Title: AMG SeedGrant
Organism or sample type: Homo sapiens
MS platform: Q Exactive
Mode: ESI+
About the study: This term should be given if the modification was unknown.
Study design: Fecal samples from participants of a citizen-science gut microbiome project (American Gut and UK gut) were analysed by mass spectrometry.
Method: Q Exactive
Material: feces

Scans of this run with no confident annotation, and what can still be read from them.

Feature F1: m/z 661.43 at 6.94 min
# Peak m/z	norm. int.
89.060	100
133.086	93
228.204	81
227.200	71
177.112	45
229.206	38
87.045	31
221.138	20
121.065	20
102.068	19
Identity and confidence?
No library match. No confident formula. Small ions: 89.060 C4H9O2+, 87.045 C4H7O2+.

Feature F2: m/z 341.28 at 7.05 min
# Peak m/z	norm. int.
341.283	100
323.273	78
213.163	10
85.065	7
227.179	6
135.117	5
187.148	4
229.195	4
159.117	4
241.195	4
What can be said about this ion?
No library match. No confident formula. Small ions: 135.117 C10H15+, 85.065 C5H9O+.

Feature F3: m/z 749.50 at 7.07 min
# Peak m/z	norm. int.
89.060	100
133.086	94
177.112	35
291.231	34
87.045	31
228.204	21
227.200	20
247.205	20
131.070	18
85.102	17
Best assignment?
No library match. No confident formula. Small ions: 89.060 C4H9O2+, 87.045 C4H7O2+, 85.102 C6H13+.

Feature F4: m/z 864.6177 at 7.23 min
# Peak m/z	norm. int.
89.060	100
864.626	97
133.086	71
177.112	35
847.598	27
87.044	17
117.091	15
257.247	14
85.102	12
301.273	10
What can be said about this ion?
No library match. No confident formula. Small ions: 89.060 C4H9O2+, 87.044 C4H7O2+, 85.102 C6H13+.

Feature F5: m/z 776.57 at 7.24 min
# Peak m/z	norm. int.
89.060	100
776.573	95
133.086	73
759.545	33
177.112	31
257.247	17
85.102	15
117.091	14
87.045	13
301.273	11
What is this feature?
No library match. No confident formula. Small ions: 89.060 C4H9O2+, 87.045 C4H7O2+, 85.102 C6H13+.

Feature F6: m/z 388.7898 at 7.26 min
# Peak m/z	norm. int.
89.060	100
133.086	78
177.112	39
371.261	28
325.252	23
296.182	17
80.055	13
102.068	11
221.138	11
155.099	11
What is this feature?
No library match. No confident formula. Small ions: 89.060 C4H9O2+.

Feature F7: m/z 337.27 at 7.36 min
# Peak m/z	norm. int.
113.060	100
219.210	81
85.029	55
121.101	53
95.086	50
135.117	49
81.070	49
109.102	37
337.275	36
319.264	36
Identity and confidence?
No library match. No confident formula. Small ions: 135.117 C10H15+, 121.101 C9H13+, 113.060 C6H9O2+, 109.102 C8H13+, 95.086 C7H11+, 85.029 C4H5O2+, 81.070 C6H9+.

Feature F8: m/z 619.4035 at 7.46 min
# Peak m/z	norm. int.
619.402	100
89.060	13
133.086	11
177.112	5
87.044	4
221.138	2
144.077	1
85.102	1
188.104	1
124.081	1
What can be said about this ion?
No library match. No confident formula. Small ions: 89.060 C4H9O2+, 87.044 C4H7O2+, 85.102 C6H13+.

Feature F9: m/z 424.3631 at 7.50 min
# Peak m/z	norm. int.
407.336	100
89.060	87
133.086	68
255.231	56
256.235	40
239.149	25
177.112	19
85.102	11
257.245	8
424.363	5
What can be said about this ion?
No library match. No confident formula. Small ions: 89.060 C4H9O2+, 85.102 C6H13+.

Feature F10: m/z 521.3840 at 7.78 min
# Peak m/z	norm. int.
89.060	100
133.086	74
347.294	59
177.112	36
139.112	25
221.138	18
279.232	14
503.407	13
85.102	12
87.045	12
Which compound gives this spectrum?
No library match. No confident formula. Small ions: 89.060 C4H9O2+, 87.045 C4H7O2+, 85.102 C6H13+.

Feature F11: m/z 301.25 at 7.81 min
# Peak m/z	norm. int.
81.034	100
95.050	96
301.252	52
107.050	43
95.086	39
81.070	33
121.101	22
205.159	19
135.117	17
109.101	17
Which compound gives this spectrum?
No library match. No confident formula. Small ions: 135.117 C10H15+, 121.101 C9H13+, 109.101 C8H13+, 95.086 C7H11+, 95.050 C6H7O+, 81.070 C6H9+, 81.034 C5H5O+.

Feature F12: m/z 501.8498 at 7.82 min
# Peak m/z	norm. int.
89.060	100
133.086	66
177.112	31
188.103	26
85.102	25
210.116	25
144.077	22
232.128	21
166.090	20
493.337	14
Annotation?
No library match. No confident formula. Small ions: 89.060 C4H9O2+, 85.102 C6H13+.

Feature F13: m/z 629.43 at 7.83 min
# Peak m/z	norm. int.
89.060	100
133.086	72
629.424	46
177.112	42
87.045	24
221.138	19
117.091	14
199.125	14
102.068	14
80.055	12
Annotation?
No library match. No confident formula. Small ions: 89.060 C4H9O2+, 87.045 C4H7O2+.

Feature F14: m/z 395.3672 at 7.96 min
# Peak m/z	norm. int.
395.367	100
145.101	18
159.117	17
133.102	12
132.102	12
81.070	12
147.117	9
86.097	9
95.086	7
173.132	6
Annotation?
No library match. No confident formula. Small ions: 173.132 C13H17+, 159.117 C12H15+, 147.117 C11H15+, 145.101 C11H13+, 95.086 C7H11+, 86.097 C5H12N+, 81.070 C6H9+.

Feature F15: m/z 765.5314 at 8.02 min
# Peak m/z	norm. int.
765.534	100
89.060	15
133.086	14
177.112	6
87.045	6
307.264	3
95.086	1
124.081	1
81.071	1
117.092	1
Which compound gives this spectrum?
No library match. No confident formula. Small ions: 117.092 C6H13O2+, 95.086 C7H11+, 89.060 C4H9O2+, 87.045 C4H7O2+, 81.071 C6H9+.

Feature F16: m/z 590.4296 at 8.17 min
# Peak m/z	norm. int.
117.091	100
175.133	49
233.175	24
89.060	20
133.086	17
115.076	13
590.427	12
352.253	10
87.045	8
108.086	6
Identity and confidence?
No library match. No confident formula. Small ions: 117.091 C6H13O2+, 115.076 C6H11O2+, 89.060 C4H9O2+, 87.045 C4H7O2+.

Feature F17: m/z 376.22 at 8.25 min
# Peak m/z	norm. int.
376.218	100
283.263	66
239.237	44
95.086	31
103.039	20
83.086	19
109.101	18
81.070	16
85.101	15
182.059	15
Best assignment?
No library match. No confident formula. Small ions: 109.101 C8H13+, 103.039 C4H7O3+, 95.086 C7H11+, 85.101 C6H13+, 83.086 C6H11+, 81.070 C6H9+.

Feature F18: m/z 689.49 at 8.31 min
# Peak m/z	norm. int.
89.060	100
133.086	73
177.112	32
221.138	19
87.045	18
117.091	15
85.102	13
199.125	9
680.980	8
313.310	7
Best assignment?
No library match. No confident formula. Small ions: 117.091 C6H13O2+, 89.060 C4H9O2+, 87.045 C4H7O2+, 85.102 C6H13+.

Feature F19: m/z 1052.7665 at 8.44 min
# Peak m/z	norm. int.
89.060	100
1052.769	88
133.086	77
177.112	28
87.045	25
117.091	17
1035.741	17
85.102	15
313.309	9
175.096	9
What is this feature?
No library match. No confident formula. Small ions: 89.060 C4H9O2+, 87.045 C4H7O2+, 85.102 C6H13+.

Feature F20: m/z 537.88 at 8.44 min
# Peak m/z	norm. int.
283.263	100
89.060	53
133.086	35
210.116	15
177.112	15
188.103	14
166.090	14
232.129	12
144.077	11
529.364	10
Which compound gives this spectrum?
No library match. No confident formula. Small ions: 89.060 C4H9O2+.

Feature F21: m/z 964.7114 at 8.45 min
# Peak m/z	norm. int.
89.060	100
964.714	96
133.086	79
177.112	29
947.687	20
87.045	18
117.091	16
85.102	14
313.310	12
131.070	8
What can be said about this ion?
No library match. No confident formula. Small ions: 89.060 C4H9O2+, 87.045 C4H7O2+, 85.102 C6H13+.

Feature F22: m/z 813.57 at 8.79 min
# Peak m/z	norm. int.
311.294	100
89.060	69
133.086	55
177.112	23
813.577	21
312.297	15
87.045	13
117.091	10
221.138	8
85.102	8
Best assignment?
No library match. No confident formula. Small ions: 117.091 C6H13O2+, 89.060 C4H9O2+, 87.045 C4H7O2+, 85.102 C6H13+.

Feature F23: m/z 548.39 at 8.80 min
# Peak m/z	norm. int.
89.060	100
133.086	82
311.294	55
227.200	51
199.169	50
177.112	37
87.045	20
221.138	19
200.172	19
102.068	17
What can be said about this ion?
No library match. No confident formula. Small ions: 89.060 C4H9O2+, 87.045 C4H7O2+.

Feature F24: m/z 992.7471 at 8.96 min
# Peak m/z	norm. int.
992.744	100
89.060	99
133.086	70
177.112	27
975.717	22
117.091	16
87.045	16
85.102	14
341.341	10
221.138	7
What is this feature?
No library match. No confident formula. Small ions: 89.060 C4H9O2+, 87.045 C4H7O2+, 85.102 C6H13+.

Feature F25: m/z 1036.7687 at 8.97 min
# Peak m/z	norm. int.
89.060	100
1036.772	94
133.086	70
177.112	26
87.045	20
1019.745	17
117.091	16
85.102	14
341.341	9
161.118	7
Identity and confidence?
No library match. No confident formula. Small ions: 161.118 C8H17O3+, 117.091 C6H13O2+, 89.060 C4H9O2+, 87.045 C4H7O2+, 85.102 C6H13+.

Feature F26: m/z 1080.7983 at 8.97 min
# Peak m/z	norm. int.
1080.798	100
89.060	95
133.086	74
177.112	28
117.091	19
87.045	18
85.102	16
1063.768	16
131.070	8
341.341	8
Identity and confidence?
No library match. No confident formula. Small ions: 117.091 C6H13O2+, 89.060 C4H9O2+, 87.045 C4H7O2+, 85.102 C6H13+.

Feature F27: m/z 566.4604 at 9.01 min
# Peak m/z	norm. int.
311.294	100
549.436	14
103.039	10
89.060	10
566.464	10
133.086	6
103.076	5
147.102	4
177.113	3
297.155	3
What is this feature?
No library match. No confident formula. Small ions: 103.039 C4H7O3+, 89.060 C4H9O2+.

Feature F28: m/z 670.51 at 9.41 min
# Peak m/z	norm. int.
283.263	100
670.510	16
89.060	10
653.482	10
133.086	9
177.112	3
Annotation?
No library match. No confident formula. Small ions: 89.060 C4H9O2+.

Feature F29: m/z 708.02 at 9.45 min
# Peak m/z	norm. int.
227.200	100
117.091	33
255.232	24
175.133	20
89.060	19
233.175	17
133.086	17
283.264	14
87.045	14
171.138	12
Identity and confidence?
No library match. No confident formula. Small ions: 117.091 C6H13O2+, 89.060 C4H9O2+, 87.045 C4H7O2+.

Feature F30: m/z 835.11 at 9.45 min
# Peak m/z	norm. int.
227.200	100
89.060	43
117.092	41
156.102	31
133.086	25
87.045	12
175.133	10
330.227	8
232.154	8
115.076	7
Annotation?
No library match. No confident formula. Small ions: 117.092 C6H13O2+, 115.076 C6H11O2+, 89.060 C4H9O2+, 87.045 C4H7O2+.

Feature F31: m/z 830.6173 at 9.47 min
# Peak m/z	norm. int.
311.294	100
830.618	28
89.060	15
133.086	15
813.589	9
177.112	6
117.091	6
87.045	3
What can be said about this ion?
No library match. No confident formula. Small ions: 117.091 C6H13O2+, 89.060 C4H9O2+.

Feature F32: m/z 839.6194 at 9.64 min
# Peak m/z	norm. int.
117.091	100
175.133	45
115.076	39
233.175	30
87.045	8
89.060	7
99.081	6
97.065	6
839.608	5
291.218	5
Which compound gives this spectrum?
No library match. No confident formula. Small ions: 117.091 C6H13O2+, 115.076 C6H11O2+, 99.081 C6H11O+, 97.065 C6H9O+, 89.060 C4H9O2+, 87.045 C4H7O2+.

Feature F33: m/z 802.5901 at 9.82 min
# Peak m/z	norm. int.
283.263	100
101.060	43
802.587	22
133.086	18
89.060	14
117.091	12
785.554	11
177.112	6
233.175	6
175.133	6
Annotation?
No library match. No confident formula. Small ions: 117.091 C6H13O2+, 101.060 C5H9O2+, 89.060 C4H9O2+.

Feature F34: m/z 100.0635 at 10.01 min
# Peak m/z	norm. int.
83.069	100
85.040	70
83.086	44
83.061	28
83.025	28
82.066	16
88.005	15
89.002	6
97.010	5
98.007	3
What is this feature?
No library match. No confident formula. Small ions: 85.040 C3H5N2O+, 83.061 C4H7N2+.
